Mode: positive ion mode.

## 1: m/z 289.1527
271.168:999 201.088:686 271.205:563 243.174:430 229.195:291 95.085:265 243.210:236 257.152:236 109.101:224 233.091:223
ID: Losses from the precursor: C4H8 to 233.091. Fragments with one fitting formula: 109.101 C8H13+, 95.085 C7H11+. No confident formula. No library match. It comes off at 1143 s.

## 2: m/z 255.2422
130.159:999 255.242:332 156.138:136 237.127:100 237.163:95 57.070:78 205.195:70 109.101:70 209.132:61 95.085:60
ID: C15H31N2O+; most likely C15H30N2O as [M+H]+. No structure assigned. It comes off at 1144 s.
Annotated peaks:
  255.242 C15H31N2O+ (precursor)
  156.138 C9H18NO+
  130.159 C8H20N+
  109.101 C8H13+
  95.085 C7H11+
  57.070 C4H9+

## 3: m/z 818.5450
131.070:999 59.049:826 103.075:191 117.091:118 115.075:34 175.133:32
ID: Best ion formula, uncertain: C39H80NO16+. It comes off at 1147 s.
Annotated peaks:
  131.070 C6H11O3+
  117.091 C6H13O2+
  103.075 C5H11O2+
  59.049 C3H7O+

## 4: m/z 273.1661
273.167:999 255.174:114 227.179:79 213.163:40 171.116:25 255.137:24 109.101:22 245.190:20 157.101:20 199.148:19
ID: Best ion formula, uncertain: C18H23O2+. The selected precursor is its M+2 isotope peak. It comes off at 1148 s.

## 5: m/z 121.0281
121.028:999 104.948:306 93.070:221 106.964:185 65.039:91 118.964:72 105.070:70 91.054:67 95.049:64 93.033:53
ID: Best ion formula, uncertain: C7H5O2+. It comes off at 1148 s.

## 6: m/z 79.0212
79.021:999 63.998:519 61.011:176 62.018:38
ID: Best structure, with high confidence: Dimethyl sulfoxide, C[S+](C)[O-] (C2H6OS, [M+H]+). It comes off at 1149 s.
Annotated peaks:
  79.021 C2H7OS+ (precursor)
  61.011 C2H5S+
Structure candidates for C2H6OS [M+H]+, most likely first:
  Dimethyl sulfoxide, C[S+](C)[O-] 90%
  other 10%

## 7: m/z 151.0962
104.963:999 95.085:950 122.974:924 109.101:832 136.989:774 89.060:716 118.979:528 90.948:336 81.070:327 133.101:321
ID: C6H15O4+; most likely C6H14O4 as [M+H]+. No structure assigned. Some main peaks are unassigned, so the spectrum may be mixed. It comes off at 1149 s.

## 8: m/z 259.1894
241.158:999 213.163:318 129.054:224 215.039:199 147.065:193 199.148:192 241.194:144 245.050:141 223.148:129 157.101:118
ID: Best ion formula, uncertain: C14H27O4+. This scan alone may not settle the call. It comes off at 1149 s.

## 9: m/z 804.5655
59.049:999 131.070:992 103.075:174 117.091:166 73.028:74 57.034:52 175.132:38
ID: Best ion formula, uncertain: C39H82NO15+. It comes off at 1150 s.
Annotated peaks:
  131.070 C6H11O3+
  117.091 C6H13O2+
  103.075 C5H11O2+
  73.028 C3H5O2+
  59.049 C3H7O+
  57.034 C3H5O+
Structure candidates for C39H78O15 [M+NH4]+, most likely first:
  CC(O)COC(C)COC(C)COC(C)COC(C)COC(C)COC(C)COC(C)COC(C)COC(C)COC(C)COC(C)COC(C)C(=O)O (in silico) 11%
  CC(O)COC(C)COC(C)COC(C)COC(C)COC(C)COC(C)COC(C)COC(C)COC(C)COC(C)COC(C)COCCC(=O)O 6%
  other 83%

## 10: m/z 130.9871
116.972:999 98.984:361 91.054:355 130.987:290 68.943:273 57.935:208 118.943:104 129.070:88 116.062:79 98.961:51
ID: Likely inorganic or metal-containing ion. It comes off at 1151 s.

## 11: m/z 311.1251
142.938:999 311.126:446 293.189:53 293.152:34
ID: Best ion formula, uncertain: C19H19O4+. The call may need more than this one scan. It comes off at 1151 s.

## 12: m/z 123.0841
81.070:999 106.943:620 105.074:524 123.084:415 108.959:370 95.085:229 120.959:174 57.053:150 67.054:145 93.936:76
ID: Likely inorganic or metal-containing ion. This scan alone may not settle the call. It comes off at 1152 s.

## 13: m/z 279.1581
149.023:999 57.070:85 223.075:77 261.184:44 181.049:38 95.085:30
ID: C16H23O4+; most likely C16H22O4 as [M+H]+. No structure assigned. It comes off at 1155 s.
Annotated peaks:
  149.023 C8H5O3+
  57.070 C4H9+
Structure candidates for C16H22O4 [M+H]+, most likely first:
  Dibutyl phthalate, CCCCOC(=O)c1ccccc1C(=O)OCCCC 30%
  Diisobutyl phthalate, CC(C)COC(=O)c1ccccc1C(=O)OCC(C)C 7%
  MEHP, CCCCC(CC)COC(=O)c1ccccc1C(=O)O 5%
  other 58%

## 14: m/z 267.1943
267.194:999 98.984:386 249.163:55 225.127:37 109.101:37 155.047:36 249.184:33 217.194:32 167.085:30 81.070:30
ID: Ion formula C16H27O3+; adduct and structure open. This scan alone may not settle the call. It comes off at 1155 s.

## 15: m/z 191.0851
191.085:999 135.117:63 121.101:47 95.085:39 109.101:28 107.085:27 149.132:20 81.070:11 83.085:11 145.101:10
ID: Ion formula C15H11+; adduct and structure open. Another ion of the same compound would help confirm this. It comes off at 1156 s.

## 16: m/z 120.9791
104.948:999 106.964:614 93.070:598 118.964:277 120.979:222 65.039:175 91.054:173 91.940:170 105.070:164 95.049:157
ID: Likely nickel adduct ion: NiC2H7O2+. It comes off at 1157 s.

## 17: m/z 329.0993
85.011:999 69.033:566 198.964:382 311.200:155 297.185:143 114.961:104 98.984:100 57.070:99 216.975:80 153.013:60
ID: C12H26O4PS2+; most likely C12H25O4PS2 as [M+H]+. No structure assigned. Another ion of the same compound would help confirm this. It comes off at 1158 s.
Annotated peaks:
  216.975 C4H10O4PS2+
  198.964 C4H8O3PS2+
  114.961 H4O3PS+
  98.984 H4O4P+
  85.011 C4H5S+
  69.033 C4H5O+
  57.070 C4H9+

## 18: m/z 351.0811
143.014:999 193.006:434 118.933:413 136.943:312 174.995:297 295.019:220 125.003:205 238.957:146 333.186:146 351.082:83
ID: C12H25NaO4PS2+; most likely C12H25O4PS2 as [M+Na]+. No structure assigned. It comes off at 1158 s.
Annotated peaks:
  351.082 C12H25NaO4PS2+ (precursor)
  295.019 C8H17NaO4PS2+
  238.957 C4H9NaO4PS2+
  125.003 C4H6NaOS+

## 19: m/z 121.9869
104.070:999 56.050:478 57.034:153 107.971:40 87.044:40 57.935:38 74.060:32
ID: Likely inorganic or metal-containing ion. This scan alone may not settle the call. It comes off at 1158 s.

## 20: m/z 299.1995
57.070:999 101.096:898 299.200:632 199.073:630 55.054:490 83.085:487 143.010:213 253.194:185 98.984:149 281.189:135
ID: Losses from the precursor: H2O to 281.189, CH2O2 to 253.194. Fragments with one fitting formula: 83.085 C6H11+, 57.070 C4H9+, 55.054 C4H7+. No confident formula. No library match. It comes off at 1161 s.

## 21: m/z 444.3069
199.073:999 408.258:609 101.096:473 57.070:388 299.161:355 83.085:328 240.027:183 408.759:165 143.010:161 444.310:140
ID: C20H47NO7P+; most likely C20H43O7P as [M+NH4]+. No structure assigned. This scan alone may not settle the call. It comes off at 1161 s.
Annotated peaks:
  444.310 C20H47NO7P+ (precursor)
  299.161 C12H28O6P+
  199.073 C6H16O5P+
  143.010 C2H8O5P+
  101.096 C6H13O+
  83.085 C6H11+
  57.070 C4H9+

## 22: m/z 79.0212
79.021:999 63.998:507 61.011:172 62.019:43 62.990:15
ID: Best ion formula, uncertain: C2H7OS+. It comes off at 1162 s.
Annotated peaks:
  79.021 C2H7OS+ (precursor)
  61.011 C2H5S+
Structure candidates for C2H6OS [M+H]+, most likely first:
  Dimethyl sulfoxide, C[S+](C)[O-] 41%
  2-Mercaptoethanol, OCCS 4%
  other 55%

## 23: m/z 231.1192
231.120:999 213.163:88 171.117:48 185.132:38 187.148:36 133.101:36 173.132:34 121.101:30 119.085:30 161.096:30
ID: Fragments with one fitting formula: 173.132 C13H17+, 171.117 C13H15+, 133.101 C10H13+, 121.101 C9H13+, 119.085 C9H11+. No confident formula. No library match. It comes off at 1163 s.

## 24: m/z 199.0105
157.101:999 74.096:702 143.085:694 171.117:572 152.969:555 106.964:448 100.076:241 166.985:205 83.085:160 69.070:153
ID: Likely nickel adduct ion: NiC4H13O5+. It comes off at 1163 s.

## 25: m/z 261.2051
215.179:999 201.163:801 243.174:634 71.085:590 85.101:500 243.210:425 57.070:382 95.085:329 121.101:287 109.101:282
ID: Fragments with one fitting formula: 85.101 C6H13+, 71.085 C5H11+, 57.070 C4H9+. No confident formula. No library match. It comes off at 1164 s.

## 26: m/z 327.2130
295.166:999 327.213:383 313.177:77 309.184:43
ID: Best ion formula, uncertain: C16H32NaO5+. Another ion of the same compound would help confirm this. Some main peaks are unassigned, so the spectrum may be mixed. It comes off at 1165 s.

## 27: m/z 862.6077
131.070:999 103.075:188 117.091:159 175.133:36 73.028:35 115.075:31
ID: Best ion formula, uncertain: C42H88NO16+. It comes off at 1166 s.
Annotated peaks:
  131.070 C6H11O3+
  117.091 C6H13O2+
  103.075 C5H11O2+
Structure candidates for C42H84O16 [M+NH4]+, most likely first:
  CC(O)COC(C)COC(C)COC(C)COC(C)COC(C)COC(C)COC(C)COC(C)COC(C)COC(C)COC(C)COC(C)COC(C)C(=O)O (in silico) 8%
  CC(O)COC(C)COC(C)COC(C)COC(C)COC(C)COC(C)COC(C)COC(C)COC(C)COC(C)COC(C)COC(C)COCCC(=O)O 5%
  other 87%

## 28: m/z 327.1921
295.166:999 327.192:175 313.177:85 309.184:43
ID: Best ion formula, uncertain: C19H28NaO3+. Another ion of the same compound would help confirm this. It comes off at 1166 s.
Annotated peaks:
  327.192 C19H28NaO3+ (precursor)
  313.177 C18H26NaO3+
  295.166 C18H24NaO2+

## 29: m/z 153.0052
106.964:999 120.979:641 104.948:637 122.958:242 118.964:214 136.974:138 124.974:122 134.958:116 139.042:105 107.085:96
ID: Likely inorganic or metal-containing ion. It comes off at 1167 s.

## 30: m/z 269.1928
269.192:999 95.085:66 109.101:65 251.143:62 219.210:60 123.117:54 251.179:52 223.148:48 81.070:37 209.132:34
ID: Fragments with one fitting formula: 123.117 C9H15+, 109.101 C8H13+, 95.085 C7H11+, 81.070 C6H9+. No confident formula. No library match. It comes off at 1167 s.

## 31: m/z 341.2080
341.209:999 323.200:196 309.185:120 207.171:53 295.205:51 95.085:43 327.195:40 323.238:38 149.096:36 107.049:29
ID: Best ion formula, uncertain: C20H30NaO3+. It comes off at 1168 s.

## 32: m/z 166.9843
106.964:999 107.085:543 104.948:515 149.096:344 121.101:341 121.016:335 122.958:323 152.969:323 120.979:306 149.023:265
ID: Likely inorganic or metal-containing ion. It comes off at 1168 s.

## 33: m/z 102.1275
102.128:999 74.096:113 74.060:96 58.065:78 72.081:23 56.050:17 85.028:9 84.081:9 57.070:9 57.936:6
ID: [M+H]+ of C6H15N; best candidate, uncertain: Triethylamine, CCN(CC)CC. Likely class: Organonitrogen compounds. It comes off at 1169 s.
Annotated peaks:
  102.128 C6H16N+ (precursor)
  74.096 C4H12N+
  72.081 C4H10N+
  58.065 C3H8N+
  57.070 C4H9+
Structure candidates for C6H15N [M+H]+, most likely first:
  Triethylamine, CCN(CC)CC 55%
  other 45%

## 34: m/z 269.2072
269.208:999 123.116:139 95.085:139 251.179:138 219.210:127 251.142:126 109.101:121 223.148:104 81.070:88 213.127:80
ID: Best ion formula, uncertain: C14H30NaO3+. Another ion of the same compound would help confirm this. It comes off at 1171 s.

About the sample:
Instrument: Q Exactive HF
Material: river surface water
Extract: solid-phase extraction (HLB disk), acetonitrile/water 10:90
Method: LC-HRMS Q Exactive HF, positive mode
Setting: river, Luxembourg monitoring
Project: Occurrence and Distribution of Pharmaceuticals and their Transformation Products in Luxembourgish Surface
